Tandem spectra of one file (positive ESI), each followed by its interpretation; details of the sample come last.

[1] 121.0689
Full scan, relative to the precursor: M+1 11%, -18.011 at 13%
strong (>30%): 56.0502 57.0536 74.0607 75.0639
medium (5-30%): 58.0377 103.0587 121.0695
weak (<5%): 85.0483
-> Tentative composition C4H10NO3+. The selected precursor is its M+1 isotope peak. Observed at 642 s. Energy setting: 40.

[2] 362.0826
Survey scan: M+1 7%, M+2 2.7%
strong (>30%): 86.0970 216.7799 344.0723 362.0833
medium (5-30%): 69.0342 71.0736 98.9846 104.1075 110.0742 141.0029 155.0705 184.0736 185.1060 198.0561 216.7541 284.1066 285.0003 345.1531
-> No confident match or formula. Observed at 630 s. Energy setting: 40.

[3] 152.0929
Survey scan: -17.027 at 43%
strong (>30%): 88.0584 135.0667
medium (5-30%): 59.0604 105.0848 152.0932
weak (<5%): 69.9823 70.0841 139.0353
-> Tentative composition C6H10N5+. Some main peaks are unassigned, so the spectrum may be mixed. Observed at 667 s. Energy setting: 40.

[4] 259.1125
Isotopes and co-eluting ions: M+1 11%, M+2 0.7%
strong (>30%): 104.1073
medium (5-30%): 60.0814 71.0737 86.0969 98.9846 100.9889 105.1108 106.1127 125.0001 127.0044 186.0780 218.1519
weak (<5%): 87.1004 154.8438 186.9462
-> The ion is C8H21NO6P+. The selected precursor is its M+1 isotope peak. Observed at 630 s. Energy setting: 40.

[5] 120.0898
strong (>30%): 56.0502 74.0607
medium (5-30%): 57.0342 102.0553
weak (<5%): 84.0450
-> Not annotated. The spectrum may be mixed. Observed at 645 s. Energy setting: 40.

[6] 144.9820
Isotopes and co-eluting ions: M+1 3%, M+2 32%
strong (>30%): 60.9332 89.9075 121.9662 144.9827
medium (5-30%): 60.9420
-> Reads as inorganic or metal-containing ion. Observed at 660 s. Energy setting: 40.

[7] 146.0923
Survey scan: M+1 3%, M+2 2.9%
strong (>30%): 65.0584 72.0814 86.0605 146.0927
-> Likely formula C5H11N3O2 ([M+H]+, ion C5H12N3O2+). Observed at 667 s. Energy setting: 40.
Chance of each structure for C5H11N3O2 [M+H]+: 4-guanidinobutanoic acid, NC(N)=NCCCC(=O)O, p=0.32; other, p=0.68
Peak assignments: 146.0927 C5H12N3O2+ precursor; 86.0605 C4H8NO+ (CH4N2O lost); 72.0814 C4H10N+ (CH2N2O2 lost)

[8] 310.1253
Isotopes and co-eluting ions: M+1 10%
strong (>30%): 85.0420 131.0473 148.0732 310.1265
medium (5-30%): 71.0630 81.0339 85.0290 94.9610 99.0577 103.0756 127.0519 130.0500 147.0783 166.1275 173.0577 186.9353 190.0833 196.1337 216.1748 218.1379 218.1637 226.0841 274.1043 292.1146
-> Precursor loses C6H10O5 to 148.0732. Observed at 640 s. Energy setting: 40.

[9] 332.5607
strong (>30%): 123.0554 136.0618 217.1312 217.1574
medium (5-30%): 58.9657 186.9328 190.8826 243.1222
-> No annotation. The spectrum may be mixed. Observed at 647 s. Energy setting: 40.

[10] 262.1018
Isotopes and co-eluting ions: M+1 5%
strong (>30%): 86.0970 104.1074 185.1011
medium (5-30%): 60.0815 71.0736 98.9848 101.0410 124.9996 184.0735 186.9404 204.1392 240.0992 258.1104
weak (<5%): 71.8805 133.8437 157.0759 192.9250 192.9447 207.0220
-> Reads as multiply charged ion. This ion alone may not settle the call. Observed at 637 s. Energy setting: 40.

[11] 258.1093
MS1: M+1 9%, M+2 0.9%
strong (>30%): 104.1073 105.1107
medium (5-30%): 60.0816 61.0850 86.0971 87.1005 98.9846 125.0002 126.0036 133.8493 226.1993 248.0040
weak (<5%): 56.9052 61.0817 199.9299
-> The ion is C8H21NO6P+. Some main peaks are unassigned, so the spectrum may be mixed. Observed at 626 s. Energy setting: 40.

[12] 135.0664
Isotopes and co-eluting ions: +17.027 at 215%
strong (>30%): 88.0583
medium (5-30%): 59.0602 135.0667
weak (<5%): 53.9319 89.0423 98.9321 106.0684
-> Tentative composition C6H7N4+. May be an in-source fragment. Some main peaks are unassigned, so the spectrum may be mixed. Observed at 669 s. Energy setting: 40.

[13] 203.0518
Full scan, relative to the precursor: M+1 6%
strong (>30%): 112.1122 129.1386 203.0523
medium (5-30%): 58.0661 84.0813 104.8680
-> No annotation. Observed at 651 s. Energy setting: 40.

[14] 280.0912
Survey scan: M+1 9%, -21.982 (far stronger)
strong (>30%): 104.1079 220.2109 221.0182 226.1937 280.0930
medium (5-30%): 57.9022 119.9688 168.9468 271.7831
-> [M+Na]+ of C8H20NO6P; best candidate, uncertain: Glycero-3-phosphocholine, C[N+](C)(C)CCOP(=O)([O-])OCC(O)CO. Observed at 643 s. Energy setting: 40.

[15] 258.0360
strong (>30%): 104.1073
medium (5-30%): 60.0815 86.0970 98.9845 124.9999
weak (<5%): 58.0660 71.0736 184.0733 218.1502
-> No annotation. The spectrum may be mixed. Observed at 640 s. Energy setting: 40.

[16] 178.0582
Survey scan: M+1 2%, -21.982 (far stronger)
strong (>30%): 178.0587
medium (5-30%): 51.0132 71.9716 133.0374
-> Likely formula C6H9N3O2 ([M+Na]+, ion C6H9N3NaO2+). Observed at 657 s. Energy setting: 40.

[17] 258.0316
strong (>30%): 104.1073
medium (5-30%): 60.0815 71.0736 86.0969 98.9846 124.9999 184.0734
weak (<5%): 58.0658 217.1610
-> Unassigned. The spectrum may be mixed. Observed at 640 s. Energy setting: 40.

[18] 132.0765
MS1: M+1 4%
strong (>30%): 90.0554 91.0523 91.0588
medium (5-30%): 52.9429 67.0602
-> The ion is C4H10N3O2+. A better scan would help confirm this. Some main peaks are unassigned, so the spectrum may be mixed. Observed at 644 s. Energy setting: 40.

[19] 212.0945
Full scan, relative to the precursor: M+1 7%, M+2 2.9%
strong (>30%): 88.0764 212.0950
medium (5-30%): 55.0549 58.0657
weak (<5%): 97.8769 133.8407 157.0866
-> Candidate ion formulas, none certain: C7H18NO4S+ (47% of fragment height). Assuming C7H18NO4S+: assigned ions: 88.0764 C4H10NO+, 58.0657 C3H8N+, 55.0549 C4H7+. Observed at 632 s. Energy setting: 40.

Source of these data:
Mass spectrometer: Thermo Q Exactive Orbitrap
Run type: medium control
Treatment: untreated
Material: DMEM with 10% fetal bovine serum
Sample: group: NT; chromatography: HILIC; SeQuant ZIC-pHILIC 5um polymer, 150x2.1mm
Dataset: Identifying a tryptophan derivative in hydrogen peroxide-treated cell culture medium
